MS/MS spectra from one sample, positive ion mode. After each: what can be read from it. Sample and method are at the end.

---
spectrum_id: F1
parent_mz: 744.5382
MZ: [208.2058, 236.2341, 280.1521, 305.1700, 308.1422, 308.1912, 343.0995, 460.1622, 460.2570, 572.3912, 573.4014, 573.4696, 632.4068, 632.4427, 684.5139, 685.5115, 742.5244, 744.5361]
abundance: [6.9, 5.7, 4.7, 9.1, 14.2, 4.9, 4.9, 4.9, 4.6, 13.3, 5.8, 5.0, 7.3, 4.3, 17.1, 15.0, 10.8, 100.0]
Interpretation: Unassigned. RT 9.4 min.

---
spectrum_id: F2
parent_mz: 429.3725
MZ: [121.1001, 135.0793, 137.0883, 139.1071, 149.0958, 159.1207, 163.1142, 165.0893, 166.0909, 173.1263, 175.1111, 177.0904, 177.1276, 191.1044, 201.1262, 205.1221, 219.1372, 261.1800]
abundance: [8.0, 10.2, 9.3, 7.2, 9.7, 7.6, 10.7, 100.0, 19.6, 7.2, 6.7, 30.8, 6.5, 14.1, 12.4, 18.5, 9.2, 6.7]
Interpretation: The ion is C29H49O2+. Some main peaks are unassigned, so the spectrum may be mixed. RT 9.2 min.

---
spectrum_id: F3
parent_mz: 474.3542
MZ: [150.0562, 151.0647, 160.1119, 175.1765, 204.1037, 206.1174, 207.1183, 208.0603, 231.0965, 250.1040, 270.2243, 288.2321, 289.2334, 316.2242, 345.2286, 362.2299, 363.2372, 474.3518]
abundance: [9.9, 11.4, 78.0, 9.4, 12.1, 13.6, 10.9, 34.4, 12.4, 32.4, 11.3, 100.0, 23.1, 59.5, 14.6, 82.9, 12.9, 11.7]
ann: ["C8H8NO2+", null, "C11H14N+", null, "C12H14NO2+", "C12H16NO2+", "C16H15+", "C10H10NO4+", null, null, null, "C19H30NO+", null, null, "C21H31NO3+•", null, null, null]
Interpretation: Tentative composition C29H48NO4+. A better scan would help confirm this. RT 8.9 min.

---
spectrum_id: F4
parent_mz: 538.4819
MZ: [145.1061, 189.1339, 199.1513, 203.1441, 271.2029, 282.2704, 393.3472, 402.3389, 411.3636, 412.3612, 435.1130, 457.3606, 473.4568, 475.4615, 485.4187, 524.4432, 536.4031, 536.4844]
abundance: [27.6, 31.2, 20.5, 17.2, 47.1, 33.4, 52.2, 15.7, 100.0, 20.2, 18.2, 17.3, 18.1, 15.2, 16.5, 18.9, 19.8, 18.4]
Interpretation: Tentative composition C33H64NO4+. Some main peaks are unassigned, so the spectrum may be mixed. RT 9.6 min.

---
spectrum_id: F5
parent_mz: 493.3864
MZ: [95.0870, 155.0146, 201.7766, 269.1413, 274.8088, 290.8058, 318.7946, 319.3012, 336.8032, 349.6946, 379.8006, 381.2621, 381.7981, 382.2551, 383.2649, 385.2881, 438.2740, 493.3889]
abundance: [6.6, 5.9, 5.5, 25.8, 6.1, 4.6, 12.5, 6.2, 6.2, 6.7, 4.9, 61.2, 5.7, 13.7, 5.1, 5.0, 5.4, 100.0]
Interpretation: Tentative composition C28H54NaO5+. A better scan would help confirm this. RT 9.5 min.

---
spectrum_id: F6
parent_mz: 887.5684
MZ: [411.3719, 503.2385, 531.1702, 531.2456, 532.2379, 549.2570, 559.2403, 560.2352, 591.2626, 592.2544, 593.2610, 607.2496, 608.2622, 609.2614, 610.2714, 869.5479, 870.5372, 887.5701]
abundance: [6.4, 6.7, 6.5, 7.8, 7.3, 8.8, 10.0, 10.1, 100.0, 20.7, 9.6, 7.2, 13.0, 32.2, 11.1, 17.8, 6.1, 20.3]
ann: [null, null, null, "C31H35N2O6+", null, null, "C36H33NO5+•", "C35H32N2O5+•", "C35H35N4O5+", "C36H36N2O6+•", "C36H37N2O6+", null, "C35H36N4O6+•", null, null, null, "C55H72N3O6+ (NH3 lost)", "C55H75N4O6+ (precursor)"]
Interpretation: Tentative composition C55H75N4O6+. RT 8.9 min.
Candidates for C55H74N4O6 [M+H]+, with the chance of each: Bacteriochlorophyll B, CC=C1c2cc3[nH]c4c(c3C)C(=O)C(C(=O)OC)c4c3nc(cc4[nH]c(cc(n2)C1C)c(C(C)=O)c4C)C(C)C3CCC(=O)OCC=C(C)CCCC(C)CCCC(C)CCCC(C)C 19%; C=Cc1c(=CO)c2cc3nc(c4c5nc(cc6[nH]c(cc1[nH]2)c(C)c6CC)=C(C)C5=C(O)C4C(=O)OC)C(CCC(=O)OCC=C(C)CCCC(C)CCCC(C)CCCC(C)C)C3C 4%; C=CC1=C(C)c2cc3[nH]c(c4c5[nH]c(cc6nc(cc1n2)C(CO)=C6CC)c(C)c5C(O)=C4C(=O)OC)C(CCC(=O)OCC=C(C)CCCC(C)CCCC(C)CCCC(C)C)C3C 4%; C=Cc1c(C)c2cc3nc(c4c5[nH]c(cc6nc(cc1[nH]2)C(CO)=C6CC)c(C)c5C(O)=C4C(=O)OC)C(CCC(=O)OCC=C(C)CCCC(C)CCCC(C)CCCC(C)C)C3C 4%; C=Cc1c2[nH]c(c1C)C=C1NC(=C3c4[nH]c(c(C)c4C(=O)C3C(=O)OC)C=c3[nH]c(c(C=O)c3CC)=C2)C(CCC(=O)OCC=C(C)CCCC(C)CCCC(C)CCCC(C)C)C1C 3%; something else 66%

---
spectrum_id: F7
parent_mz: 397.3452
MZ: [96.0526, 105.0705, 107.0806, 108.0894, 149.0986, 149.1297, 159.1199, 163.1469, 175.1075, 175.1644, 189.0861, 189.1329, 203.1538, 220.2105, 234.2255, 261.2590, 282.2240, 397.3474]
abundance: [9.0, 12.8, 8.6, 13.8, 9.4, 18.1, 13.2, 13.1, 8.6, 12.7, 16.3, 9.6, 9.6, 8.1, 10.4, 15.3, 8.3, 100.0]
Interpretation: Tentative composition C28H45O+. A better scan would help confirm this. RT 9.5 min.

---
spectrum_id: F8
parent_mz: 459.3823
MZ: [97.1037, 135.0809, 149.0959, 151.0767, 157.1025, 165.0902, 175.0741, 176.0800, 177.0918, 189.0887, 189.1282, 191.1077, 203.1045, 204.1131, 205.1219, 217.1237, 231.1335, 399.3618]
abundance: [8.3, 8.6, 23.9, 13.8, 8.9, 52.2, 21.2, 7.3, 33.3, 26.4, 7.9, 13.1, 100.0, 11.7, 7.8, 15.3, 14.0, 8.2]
ann: [null, "C9H11O+", "C10H13O+", "C9H11O2+", "C12H13+", "C10H13O2+", null, null, "C11H13O2+", null, "C13H17O+", "C12H15O2+", null, "C13H16O2+•", "C13H17O2+", "C14H17O2+", null, "C28H47O+ (C2H4O2 lost)"]
Interpretation: Tentative composition C30H51O3+. RT 8.9 min.

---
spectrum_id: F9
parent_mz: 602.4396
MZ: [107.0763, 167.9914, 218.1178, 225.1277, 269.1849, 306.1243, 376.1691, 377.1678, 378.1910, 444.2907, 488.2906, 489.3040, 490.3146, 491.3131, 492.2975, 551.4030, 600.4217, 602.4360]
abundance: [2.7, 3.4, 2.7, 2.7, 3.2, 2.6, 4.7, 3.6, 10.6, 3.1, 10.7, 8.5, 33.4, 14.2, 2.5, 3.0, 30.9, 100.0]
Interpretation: Tentative composition C34H61NNaO6+. A better scan would help confirm this. RT 8.9 min.

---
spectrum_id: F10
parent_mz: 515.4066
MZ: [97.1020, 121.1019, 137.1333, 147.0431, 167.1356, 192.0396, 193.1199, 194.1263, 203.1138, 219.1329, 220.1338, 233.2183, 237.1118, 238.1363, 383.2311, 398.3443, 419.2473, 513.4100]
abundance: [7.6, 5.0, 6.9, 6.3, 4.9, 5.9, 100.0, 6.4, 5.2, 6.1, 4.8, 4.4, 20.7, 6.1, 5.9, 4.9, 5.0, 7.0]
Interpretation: Fragments with one fitting formula: 137.1333 C10H17+, 121.1019 C9H13+, 97.1020 C7H13+. RT 9.1 min.

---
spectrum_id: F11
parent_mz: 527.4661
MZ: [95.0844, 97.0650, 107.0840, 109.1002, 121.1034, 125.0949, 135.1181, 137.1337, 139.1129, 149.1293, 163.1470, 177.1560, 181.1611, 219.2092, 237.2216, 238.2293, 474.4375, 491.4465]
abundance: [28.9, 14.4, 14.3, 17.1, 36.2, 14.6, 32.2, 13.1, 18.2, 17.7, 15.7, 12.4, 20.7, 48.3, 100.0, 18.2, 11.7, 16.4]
ann: ["C7H11+", "C6H9O+", null, "C8H13+", null, null, "C10H15+", "C10H17+", "C9H15O+", null, "C12H19+", null, null, "C16H27+", "C16H29O+", null, null, "C32H59O3+ (2 H2O lost)"]
Interpretation: Tentatively 16-(16-hydroxyhexadecanoyloxy)hexadecanoic acid, O=C(O)CCCCCCCCCCCCCCCOC(=O)CCCCCCCCCCCCCCCO or a related isomer (C32H62O5, [M+H]+). RT 8.7 min.
Candidates for C32H62O5 [M+H]+, with the chance of each: 16-(16-hydroxyhexadecanoyloxy)hexadecanoic acid, O=C(O)CCCCCCCCCCCCCCCOC(=O)CCCCCCCCCCCCCCCO 44%; something else 56%

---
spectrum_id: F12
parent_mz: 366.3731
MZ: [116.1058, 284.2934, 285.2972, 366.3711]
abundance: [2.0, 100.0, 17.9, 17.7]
ann: [null, "C18H38NO+ (C6H10 lost)", null, "C24H48NO+ (precursor)"]
Interpretation: Likely N-cyclohexyloctadecanamide, CCCCCCCCCCCCCCCCCC(=O)NC1CCCCC1 or a close isomer (C24H47NO, [M+H]+). RT 8.8 min.
Candidates for C24H47NO [M+H]+, with the chance of each: N-cyclohexyloctadecanamide, CCCCCCCCCCCCCCCCCC(=O)NC1CCCCC1 78%; something else 22%

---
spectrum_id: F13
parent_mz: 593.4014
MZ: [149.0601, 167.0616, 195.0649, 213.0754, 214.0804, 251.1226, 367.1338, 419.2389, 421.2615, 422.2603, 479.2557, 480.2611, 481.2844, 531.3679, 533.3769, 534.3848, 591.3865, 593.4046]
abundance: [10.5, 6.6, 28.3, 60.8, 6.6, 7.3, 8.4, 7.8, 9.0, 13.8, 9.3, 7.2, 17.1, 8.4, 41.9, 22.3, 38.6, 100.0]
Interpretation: Tentative composition C32H58NaO8+. A better scan would help confirm this. RT 8.7 min.

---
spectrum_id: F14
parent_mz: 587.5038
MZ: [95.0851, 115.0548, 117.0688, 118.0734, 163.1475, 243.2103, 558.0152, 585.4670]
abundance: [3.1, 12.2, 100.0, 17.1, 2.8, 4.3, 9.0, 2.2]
ann: [null, "C9H7+", "C9H9+", null, null, "C18H27+", null, null]
Interpretation: Tentative composition C38H67O4+. RT 9.3 min.

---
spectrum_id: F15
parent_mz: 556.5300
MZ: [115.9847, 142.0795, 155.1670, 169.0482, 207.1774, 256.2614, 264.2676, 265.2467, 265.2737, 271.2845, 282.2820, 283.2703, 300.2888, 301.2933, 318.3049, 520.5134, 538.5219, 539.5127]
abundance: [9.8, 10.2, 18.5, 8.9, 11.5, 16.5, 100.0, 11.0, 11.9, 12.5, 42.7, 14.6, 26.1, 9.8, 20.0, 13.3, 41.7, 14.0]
ann: [null, null, null, null, null, null, "C18H34N+", null, null, null, null, null, "C18H38NO2+", null, null, "C34H66NO2+ (2 H2O lost)", "C34H68NO3+ (H2O lost)", null]
Interpretation: Probably Cer 34:0;O3, C34H69NO4, as [M+H]+. RT 9.6 min.

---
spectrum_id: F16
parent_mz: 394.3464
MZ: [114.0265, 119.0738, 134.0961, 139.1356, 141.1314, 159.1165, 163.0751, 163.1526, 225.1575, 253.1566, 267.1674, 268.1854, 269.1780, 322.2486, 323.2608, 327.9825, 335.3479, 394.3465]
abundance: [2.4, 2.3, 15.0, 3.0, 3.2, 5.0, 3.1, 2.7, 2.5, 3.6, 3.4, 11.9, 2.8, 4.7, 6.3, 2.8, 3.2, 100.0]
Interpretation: [M+H]+ of C28H43N, probably DODPA, CC(C)(C)CC(C)(C)c1ccc(Nc2ccc(C(C)(C)CC(C)(C)C)cc2)cc1. RT 9.1 min.

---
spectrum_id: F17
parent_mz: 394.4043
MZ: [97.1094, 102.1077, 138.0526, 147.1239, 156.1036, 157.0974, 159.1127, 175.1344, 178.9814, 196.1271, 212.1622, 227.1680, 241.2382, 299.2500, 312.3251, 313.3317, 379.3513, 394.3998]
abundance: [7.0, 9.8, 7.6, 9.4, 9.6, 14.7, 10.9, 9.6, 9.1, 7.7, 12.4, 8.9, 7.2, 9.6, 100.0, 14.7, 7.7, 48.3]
ann: [null, null, null, null, null, null, null, null, null, null, null, null, null, null, "C20H42NO+ (C6H10 lost)", null, null, null]
Interpretation: Tentative composition C26H52NO+. RT 9.3 min.

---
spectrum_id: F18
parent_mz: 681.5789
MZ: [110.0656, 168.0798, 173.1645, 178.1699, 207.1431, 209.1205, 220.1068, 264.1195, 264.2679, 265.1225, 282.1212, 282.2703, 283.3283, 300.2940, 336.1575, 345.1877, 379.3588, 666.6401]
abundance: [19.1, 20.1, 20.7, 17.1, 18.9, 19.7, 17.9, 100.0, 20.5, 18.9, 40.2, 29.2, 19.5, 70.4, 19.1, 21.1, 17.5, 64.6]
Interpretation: Tentative composition C40H77N2O6+. A better scan would help confirm this. RT 9.5 min.

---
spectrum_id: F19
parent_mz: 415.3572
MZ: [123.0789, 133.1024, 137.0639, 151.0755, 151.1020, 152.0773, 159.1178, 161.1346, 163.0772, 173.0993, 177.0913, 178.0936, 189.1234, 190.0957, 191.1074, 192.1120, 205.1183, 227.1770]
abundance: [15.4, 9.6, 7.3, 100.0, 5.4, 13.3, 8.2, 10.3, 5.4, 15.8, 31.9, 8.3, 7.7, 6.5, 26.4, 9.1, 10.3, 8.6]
ann: [null, "C10H13+", null, "C9H11O2+", null, null, "C12H15+", null, null, null, "C11H13O2+", null, null, null, "C12H15O2+", null, null, null]
Interpretation: Tentative composition C28H47O2+. RT 8.9 min.
Candidates for C28H46O2 [M+H]+, with the chance of each: dehydro-gamma-tocopherol, Cc1c(O)cc2c(c1C)OC(C)(CCCC(C)CCCC(C)CCCC(C)C)C=C2 13%; CC(C)=CCCC(C)CCCC(C)CCCC1(C)CCc2cc(O)c(C)c(C)c2O1 8%; CC(=CCCC1(C)CCc2cc(O)c(C)c(C)c2O1)CCCC(C)CCCC(C)C 7%; CC(=CCCC(C)CCCC1(C)CCc2c(C)c(O)cc(C)c2O1)CCCC(C)C 6%; CC(=CCCC(C)CCCC1(C)CCc2cc(O)c(C)c(C)c2O1)CCCC(C)C 6%; something else 60%

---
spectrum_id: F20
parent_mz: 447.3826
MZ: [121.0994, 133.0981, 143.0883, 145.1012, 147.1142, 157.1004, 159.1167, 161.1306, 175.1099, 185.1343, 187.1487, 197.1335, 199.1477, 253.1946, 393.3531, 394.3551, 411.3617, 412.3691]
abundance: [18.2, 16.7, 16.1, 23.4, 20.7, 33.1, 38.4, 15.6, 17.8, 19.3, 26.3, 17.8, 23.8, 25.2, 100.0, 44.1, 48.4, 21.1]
ann: [null, null, null, "C11H13+", null, "C12H13+", "C12H15+", null, null, null, "C14H19+", "C15H17+", "C15H19+", null, "C29H45+ (3 H2O lost)", null, "C29H47O+ (2 H2O lost)", "C29H48O+•"]
Interpretation: Tentative composition C29H51O3+. Class: Steroids and steroid derivatives. RT 8.7 min.
Candidates for C29H50O3 [M+H]+, with the chance of each: 3,7,16-Trihydroxystigmast-5-ene, CCC(CCC(C)C1C(O)CC2C3C(O)C=C4CC(O)CCC4(C)C3CCC21C)C(C)C 13%; CC1CCC2(C)C(C1)CC(O)C1C2CC(O)C2(C)C(C(C)CCC(=O)C(C)(C)C)CCC12 7%; something else 80%

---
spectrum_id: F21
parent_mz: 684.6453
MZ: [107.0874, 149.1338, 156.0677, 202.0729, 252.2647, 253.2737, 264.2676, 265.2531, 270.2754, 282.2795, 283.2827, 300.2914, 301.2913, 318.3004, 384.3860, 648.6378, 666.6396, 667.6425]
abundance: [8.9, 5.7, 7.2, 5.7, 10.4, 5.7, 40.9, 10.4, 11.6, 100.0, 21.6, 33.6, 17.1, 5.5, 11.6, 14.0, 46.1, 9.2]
ann: [null, "C11H17+", null, null, null, null, "C18H34N+", "C18H33O+", null, "C18H36NO+", null, "C18H38NO2+", "C22H37+", "C18H40NO3+", "C24H50NO2+", null, "C42H84NO4+ (H2O lost)", null]
Interpretation: Tentatively the lipid Cer 42:0;O4 (C42H85NO5, [M+H]+). RT 9.3 min.

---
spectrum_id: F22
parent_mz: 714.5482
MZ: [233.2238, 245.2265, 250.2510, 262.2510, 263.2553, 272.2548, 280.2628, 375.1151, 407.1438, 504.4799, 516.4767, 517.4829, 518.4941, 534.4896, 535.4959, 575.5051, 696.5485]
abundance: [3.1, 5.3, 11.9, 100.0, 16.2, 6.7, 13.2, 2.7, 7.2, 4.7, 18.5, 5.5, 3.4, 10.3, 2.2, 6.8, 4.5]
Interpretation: Tentative composition C40H76NO9+. A better scan would help confirm this. RT 8.6 min.

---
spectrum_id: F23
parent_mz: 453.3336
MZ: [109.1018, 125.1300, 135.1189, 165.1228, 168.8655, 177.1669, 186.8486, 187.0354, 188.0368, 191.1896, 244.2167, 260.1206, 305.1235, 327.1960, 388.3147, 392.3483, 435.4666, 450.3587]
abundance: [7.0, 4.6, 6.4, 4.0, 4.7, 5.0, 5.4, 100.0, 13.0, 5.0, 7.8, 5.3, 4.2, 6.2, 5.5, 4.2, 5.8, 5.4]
ann: ["C8H13+", null, null, null, null, null, null, "C9H8NaO3+", null, null, null, null, null, null, null, null, null, null]
Interpretation: Tentative composition C28H46NaO3+. Another ion of the same compound would help confirm this. RT 9.2 min.

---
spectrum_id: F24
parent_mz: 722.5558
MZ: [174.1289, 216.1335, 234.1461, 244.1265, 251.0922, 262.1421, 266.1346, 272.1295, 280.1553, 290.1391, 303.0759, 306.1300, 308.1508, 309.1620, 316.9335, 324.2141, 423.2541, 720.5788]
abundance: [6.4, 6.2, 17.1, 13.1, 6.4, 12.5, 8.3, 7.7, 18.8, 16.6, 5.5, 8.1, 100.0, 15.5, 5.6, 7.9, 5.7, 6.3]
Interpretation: Fragments with one fitting formula: 174.1289 C12H16N+. RT 9.5 min.

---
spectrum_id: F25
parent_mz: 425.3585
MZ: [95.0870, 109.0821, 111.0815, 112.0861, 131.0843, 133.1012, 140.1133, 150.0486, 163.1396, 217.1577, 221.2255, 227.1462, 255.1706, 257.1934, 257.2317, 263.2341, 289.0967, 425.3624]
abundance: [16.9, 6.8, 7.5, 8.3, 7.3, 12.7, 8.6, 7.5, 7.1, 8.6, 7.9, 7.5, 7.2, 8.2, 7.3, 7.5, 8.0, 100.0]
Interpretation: Fragments with one fitting formula: 133.1012 C10H13+, 111.0815 C7H11O+. RT 8.7 min.

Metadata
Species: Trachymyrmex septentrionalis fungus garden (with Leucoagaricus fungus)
MS platform: maXis
Study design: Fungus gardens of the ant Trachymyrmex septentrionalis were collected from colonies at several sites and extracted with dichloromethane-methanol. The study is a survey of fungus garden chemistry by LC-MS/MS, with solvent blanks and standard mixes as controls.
Extract: dichloromethane-methanol 2:1
Latitude and longitude as deposited: 34.58 N, 78.45 W
Health: healthy
Method: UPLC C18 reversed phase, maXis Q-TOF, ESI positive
Setting: North Carolina (colony collection site)
Material: fungus garden
Title: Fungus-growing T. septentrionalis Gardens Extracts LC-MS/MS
